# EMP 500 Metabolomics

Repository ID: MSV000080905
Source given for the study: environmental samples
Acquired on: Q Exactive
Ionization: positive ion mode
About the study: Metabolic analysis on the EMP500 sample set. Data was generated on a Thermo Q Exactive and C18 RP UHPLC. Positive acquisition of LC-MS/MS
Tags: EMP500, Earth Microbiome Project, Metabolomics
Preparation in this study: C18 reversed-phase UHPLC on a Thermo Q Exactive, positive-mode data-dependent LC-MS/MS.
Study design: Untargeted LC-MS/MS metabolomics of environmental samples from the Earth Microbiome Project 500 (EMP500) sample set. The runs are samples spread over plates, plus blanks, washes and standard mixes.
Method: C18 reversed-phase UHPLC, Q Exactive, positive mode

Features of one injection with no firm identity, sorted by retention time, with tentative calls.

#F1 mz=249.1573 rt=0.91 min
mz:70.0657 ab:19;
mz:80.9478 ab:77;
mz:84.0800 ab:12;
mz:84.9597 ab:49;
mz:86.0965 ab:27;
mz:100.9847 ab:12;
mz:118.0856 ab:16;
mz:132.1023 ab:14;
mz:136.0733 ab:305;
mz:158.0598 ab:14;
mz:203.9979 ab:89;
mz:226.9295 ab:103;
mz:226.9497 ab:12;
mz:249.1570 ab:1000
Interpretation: Best ion formula, uncertain: C12H22N2NaO2+.

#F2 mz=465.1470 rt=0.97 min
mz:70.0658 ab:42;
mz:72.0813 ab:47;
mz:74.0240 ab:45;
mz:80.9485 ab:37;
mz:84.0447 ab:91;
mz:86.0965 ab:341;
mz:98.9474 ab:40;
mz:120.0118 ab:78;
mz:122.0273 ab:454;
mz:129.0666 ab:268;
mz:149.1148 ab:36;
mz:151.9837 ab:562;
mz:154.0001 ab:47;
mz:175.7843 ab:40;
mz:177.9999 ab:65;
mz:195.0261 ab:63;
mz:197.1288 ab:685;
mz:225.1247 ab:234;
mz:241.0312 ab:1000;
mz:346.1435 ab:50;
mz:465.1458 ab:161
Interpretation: Best ion formula, uncertain: C17H29N4O7S2+.
Annotated peaks: 465.1458 C17H29N4O7S2+ (precursor); 346.1435 C14H24N3O5S+ (C3H5NO2S lost); 225.1247 C11H17N2O3+; 197.1288 C10H17N2O2+; 177.9999 C5H8NO2S2+; 154.0001 C3H8NO2S2+; 129.0666 C5H9N2O2+; 122.0273 C3H8NO2S+; 120.0118 C3H6NO2S+; 86.0965 C5H12N+; 84.0447 C4H6NO+; 74.0240 C2H4NO2+; 72.0813 C4H10N+; 70.0658 C4H8N+

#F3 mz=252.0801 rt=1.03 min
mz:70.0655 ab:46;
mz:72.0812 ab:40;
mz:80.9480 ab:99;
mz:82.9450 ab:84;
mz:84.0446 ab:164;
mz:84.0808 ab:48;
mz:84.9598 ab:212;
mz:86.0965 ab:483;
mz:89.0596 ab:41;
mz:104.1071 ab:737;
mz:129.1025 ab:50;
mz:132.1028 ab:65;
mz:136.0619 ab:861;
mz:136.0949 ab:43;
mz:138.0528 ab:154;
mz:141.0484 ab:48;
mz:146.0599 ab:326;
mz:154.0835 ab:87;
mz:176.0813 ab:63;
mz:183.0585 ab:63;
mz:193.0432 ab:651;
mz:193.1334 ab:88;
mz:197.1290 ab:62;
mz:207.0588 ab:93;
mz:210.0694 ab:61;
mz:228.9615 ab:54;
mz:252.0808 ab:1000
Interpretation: Mass differences fit CH3NO to 207.0588. Fragments with one fitting formula: 86.0965 C5H12N+, 84.0808 C5H10N+, 84.0446 C4H6NO+, 70.0655 C4H8N+. No formula scored well. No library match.

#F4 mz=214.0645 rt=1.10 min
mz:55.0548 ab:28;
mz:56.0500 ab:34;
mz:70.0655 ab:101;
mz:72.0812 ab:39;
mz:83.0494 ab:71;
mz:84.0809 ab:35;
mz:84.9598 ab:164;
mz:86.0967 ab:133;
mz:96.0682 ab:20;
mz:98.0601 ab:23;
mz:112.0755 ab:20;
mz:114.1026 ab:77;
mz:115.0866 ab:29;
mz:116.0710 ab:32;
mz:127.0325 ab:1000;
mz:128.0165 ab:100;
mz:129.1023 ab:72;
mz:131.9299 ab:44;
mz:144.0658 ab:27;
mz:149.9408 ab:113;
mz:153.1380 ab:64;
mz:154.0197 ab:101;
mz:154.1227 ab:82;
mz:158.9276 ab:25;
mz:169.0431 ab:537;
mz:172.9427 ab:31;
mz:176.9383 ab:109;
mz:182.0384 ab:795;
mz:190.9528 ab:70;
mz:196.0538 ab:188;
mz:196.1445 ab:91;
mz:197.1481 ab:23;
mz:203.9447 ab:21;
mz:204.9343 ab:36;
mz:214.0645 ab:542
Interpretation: Best ion formula, uncertain: C8H12N3O2S+.
Annotated peaks: 214.0645 C8H12N3O2S+ (precursor); 196.0538 C8H10N3OS+ (H2O lost); 182.0384 C7H8N3OS+ (CH4O lost); 169.0431 C7H9N2OS+ (CH3NO lost); 154.0197 C6H6N2OS+•; 128.0165 C5H6NOS+ (C3H6N2O lost); 127.0325 C5H7N2S+ (C3H5NO2 lost); 114.1026 C5H12N3+ (C3O2S lost); 86.0967 C5H12N+ (C3N2O2S lost); 83.0494 C5H7O+ (C3H5N3OS lost); 70.0655 C4H8N+ (C4H4N2O2S lost)

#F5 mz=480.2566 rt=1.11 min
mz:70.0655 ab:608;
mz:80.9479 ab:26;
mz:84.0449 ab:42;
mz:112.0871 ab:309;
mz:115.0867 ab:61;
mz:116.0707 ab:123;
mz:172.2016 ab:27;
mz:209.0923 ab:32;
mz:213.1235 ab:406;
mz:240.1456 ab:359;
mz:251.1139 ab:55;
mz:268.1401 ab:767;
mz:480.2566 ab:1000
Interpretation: Fragments with one fitting formula: 116.0707 C5H10NO2+, 115.0867 C5H11N2O+, 112.0871 C5H10N3+, 84.0449 C4H6NO+, 70.0655 C4H8N+. No formula scored well. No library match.

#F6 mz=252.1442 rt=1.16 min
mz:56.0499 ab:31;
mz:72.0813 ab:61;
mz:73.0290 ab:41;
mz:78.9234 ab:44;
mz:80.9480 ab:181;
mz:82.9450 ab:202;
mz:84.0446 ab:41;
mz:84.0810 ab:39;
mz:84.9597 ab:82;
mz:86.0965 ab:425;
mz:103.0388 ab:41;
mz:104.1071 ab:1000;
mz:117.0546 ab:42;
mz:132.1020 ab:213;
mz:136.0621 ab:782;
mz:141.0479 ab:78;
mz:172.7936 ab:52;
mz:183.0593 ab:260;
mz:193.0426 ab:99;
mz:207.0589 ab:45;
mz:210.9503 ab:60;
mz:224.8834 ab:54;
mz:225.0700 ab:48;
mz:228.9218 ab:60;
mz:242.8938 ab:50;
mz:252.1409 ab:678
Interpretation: Fragments with one fitting formula: 132.1020 C6H14NO2+, 104.1071 C5H14NO+, 86.0965 C5H12N+, 72.0813 C4H10N+. No formula scored well. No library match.

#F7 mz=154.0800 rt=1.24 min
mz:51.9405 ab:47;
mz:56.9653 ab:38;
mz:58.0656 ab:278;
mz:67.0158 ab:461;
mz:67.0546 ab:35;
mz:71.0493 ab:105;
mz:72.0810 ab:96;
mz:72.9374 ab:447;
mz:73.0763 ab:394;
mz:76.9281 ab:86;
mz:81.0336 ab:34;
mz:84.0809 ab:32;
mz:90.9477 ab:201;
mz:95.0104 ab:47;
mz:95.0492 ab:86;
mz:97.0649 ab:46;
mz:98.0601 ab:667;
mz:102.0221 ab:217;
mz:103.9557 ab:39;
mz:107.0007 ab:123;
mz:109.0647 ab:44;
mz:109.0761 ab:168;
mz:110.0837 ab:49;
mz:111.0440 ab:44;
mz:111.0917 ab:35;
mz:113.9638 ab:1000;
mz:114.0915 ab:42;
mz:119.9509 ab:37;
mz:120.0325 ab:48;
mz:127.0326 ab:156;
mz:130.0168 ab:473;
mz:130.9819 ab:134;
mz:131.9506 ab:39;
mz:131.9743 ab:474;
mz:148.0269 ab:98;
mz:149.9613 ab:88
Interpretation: No formula scored well. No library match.

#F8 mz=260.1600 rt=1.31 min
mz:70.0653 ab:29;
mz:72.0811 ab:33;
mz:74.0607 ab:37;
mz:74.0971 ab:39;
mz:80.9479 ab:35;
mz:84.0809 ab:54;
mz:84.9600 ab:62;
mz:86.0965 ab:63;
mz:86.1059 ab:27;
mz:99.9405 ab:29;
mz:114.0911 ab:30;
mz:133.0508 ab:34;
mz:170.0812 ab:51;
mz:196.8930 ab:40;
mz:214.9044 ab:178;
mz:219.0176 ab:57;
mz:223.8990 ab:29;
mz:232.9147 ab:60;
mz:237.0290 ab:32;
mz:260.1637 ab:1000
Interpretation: Fragments with one fitting formula: 86.0965 C5H12N+, 84.0809 C5H10N+, 74.0971 C4H12N+, 74.0607 C3H8NO+, 72.0811 C4H10N+, 70.0653 C4H8N+. No formula scored well. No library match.

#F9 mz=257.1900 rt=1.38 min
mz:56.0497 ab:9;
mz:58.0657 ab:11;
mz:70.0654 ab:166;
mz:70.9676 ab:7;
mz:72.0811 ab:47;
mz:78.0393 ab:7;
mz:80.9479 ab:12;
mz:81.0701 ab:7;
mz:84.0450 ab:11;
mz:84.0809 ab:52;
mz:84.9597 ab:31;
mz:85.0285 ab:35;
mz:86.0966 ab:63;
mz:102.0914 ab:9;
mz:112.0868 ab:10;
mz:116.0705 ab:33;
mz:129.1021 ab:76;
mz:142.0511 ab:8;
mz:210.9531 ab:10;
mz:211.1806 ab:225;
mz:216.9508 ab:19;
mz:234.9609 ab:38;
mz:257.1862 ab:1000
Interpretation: No formula scored well. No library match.

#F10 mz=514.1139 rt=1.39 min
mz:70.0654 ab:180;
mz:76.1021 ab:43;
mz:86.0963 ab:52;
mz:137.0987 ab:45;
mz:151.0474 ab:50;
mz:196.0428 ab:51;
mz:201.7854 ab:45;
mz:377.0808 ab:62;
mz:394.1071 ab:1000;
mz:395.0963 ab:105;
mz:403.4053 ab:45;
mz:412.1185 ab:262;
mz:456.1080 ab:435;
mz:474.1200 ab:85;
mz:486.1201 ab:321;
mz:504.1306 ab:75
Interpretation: Mass differences fit CO to 486.1201. Formula candidates: C23H25NNaO9S+ 0.53. The first would be C23H25NO9S as [M+Na]+. Under C23H25NNaO9S+: main product ions: 486.1201 C22H25NNaO8S+, 456.1080 C21H23NNaO7S+, 412.1185 C20H23NNaO5S+, 395.0963 C22H19O5S+, 394.1071 C20H21NNaO4S+, 377.0808 C20H18NaO4S+, 196.0428 C9H10NO2S+, 86.0963 C5H12N+, 70.0654 C4H8N+. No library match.

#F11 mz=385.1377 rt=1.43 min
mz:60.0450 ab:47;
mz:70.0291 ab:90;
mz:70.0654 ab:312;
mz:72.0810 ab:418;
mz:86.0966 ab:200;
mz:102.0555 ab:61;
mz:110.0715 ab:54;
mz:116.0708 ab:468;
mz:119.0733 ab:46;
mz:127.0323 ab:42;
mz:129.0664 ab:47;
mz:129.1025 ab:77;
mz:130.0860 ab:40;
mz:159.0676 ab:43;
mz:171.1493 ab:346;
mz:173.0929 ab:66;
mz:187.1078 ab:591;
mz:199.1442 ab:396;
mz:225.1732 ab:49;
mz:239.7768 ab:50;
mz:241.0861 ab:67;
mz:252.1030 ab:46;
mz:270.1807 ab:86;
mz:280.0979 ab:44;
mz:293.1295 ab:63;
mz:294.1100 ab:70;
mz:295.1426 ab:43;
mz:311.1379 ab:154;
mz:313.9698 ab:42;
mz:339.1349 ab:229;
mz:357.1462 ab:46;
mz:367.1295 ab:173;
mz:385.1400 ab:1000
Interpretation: Mass differences fit C2H2O3 to 311.1379. Formula candidates: C20H21N2O6+ 0.61. The first would be C20H20N2O6 as [M+H]+. Under C20H21N2O6+: main product ions: 367.1295 C20H19N2O5+, 357.1462 C19H21N2O5+, 339.1349 C19H19N2O4+, 311.1379 C18H19N2O3+, 293.1295 C18H17N2O2+, 280.0979 C17H14NO3+, 252.1030 C16H14NO2+, 241.0861 C15H13O3+, 187.1078 C8H15N2O3+, 173.0929 C7H13N2O3+, 130.0860 C6H12NO2+, 129.1025 C6H13N2O+, 129.0664 C5H9N2O2+, 116.0708 C5H10NO2+, 102.0555 C4H8NO2+, 86.0966 C5H12N+, 72.0810 C4H10N+, 70.0654 C4H8N+, 70.0291 C3H4NO+, 60.0450 C2H6NO+. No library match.

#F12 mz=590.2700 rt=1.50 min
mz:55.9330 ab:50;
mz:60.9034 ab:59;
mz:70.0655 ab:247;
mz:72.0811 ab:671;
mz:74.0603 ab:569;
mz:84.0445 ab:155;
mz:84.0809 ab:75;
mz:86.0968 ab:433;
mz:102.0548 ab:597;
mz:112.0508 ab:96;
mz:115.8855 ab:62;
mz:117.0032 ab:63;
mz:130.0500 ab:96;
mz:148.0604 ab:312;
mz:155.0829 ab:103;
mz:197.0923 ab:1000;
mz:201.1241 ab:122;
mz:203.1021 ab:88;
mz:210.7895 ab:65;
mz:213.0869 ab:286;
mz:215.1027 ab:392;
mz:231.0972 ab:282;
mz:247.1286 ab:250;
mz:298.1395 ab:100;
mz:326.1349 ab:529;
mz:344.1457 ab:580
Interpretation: Fragments with one fitting formula: 130.0500 C5H8NO3+, 102.0548 C4H8NO2+, 86.0968 C5H12N+, 84.0809 C5H10N+, 84.0445 C4H6NO+, 74.0603 C3H8NO+, 72.0811 C4H10N+, 70.0655 C4H8N+. Formula candidates: C29H40N3O10+ 0.09. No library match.

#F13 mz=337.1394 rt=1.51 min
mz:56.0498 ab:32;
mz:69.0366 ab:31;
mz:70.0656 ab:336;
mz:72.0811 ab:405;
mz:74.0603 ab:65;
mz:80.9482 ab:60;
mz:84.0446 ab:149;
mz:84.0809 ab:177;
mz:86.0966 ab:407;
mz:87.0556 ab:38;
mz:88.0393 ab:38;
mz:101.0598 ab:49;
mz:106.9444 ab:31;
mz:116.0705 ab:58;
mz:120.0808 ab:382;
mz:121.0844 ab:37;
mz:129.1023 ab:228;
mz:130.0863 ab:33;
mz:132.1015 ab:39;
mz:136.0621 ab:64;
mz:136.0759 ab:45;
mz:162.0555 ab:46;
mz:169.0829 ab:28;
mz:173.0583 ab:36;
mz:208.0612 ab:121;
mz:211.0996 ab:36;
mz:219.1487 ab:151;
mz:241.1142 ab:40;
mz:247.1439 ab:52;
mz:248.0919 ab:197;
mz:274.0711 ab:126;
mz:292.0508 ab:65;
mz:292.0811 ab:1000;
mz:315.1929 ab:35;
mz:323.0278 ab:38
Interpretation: Ion C16H21N2O6+, likely [M+H]+ of C16H20N2O6; structure open. This scan alone may not settle the call.
Annotated peaks: 292.0811 C14H14NO6+ (C2H7N lost); 274.0711 C14H12NO5+ (C2H9NO lost); 248.0919 C13H14NO4+ (C3H7NO2 lost); 247.1439 C14H19N2O2+ (C2H2O4 lost); 219.1487 C13H19N2O+ (C3H2O5 lost); 208.0612 C10H10NO4+ (C6H11NO2 lost); 162.0555 C9H8NO2+ (C7H13NO4 lost); 136.0759 C8H10NO+; 129.1023 C6H13N2O+; 120.0808 C8H10N+; 116.0705 C5H10NO2+; 101.0598 C5H9O2+; 86.0966 C5H12N+; 84.0809 C5H10N+; 84.0446 C4H6NO+; 74.0603 C3H8NO+; 72.0811 C4H10N+; 70.0656 C4H8N+

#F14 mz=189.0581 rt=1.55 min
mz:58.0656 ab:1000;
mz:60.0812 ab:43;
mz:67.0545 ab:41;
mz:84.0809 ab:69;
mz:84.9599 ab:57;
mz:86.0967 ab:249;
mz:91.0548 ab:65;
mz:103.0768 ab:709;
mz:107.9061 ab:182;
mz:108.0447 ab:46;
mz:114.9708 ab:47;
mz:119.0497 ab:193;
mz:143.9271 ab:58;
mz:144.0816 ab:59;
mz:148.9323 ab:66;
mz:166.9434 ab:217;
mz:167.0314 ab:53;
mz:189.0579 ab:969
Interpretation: No formula scored well. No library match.

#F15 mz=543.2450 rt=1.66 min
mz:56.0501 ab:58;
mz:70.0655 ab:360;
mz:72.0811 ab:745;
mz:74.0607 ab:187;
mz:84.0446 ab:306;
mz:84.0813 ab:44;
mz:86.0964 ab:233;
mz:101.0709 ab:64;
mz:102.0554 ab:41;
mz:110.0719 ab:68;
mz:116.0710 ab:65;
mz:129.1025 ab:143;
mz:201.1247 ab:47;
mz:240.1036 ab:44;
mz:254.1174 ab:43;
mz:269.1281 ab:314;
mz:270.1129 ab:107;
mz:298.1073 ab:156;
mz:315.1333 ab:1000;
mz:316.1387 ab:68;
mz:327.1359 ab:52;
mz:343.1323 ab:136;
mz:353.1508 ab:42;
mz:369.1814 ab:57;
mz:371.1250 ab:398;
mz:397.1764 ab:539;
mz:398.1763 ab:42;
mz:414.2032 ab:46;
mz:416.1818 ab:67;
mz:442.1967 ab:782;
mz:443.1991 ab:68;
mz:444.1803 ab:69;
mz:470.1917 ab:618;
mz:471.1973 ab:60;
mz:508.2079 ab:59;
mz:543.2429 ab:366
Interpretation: Fragments with one fitting formula: 129.1025 C6H13N2O+, 116.0710 C5H10NO2+, 101.0709 C4H9N2O+, 86.0964 C5H12N+, 84.0446 C4H6NO+, 74.0607 C3H8NO+, 72.0811 C4H10N+, 70.0655 C4H8N+, 56.0501 C3H6N+. No formula scored well. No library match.

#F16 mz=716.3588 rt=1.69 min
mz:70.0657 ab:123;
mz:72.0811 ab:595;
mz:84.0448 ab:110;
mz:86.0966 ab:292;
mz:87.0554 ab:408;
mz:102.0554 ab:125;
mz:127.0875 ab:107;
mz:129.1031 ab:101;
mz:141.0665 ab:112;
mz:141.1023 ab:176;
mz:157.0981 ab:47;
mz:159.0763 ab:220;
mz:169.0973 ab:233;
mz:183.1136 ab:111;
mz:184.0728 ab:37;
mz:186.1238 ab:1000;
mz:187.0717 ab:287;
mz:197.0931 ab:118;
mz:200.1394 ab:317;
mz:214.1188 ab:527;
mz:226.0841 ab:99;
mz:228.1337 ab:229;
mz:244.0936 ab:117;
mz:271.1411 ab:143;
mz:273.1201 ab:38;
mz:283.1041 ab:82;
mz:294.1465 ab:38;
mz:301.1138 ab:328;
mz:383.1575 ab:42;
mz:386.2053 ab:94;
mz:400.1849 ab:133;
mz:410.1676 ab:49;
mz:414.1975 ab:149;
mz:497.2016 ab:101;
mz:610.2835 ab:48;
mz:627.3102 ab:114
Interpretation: Fragments with one fitting formula: 159.0763 C6H11N2O3+, 129.1031 C6H13N2O+, 127.0875 C6H11N2O+, 102.0554 C4H8NO2+, 87.0554 C3H7N2O+, 86.0966 C5H12N+, 84.0448 C4H6NO+, 72.0811 C4H10N+, 70.0657 C4H8N+. Formula candidates: C33H54N3O14+ 0.08. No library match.
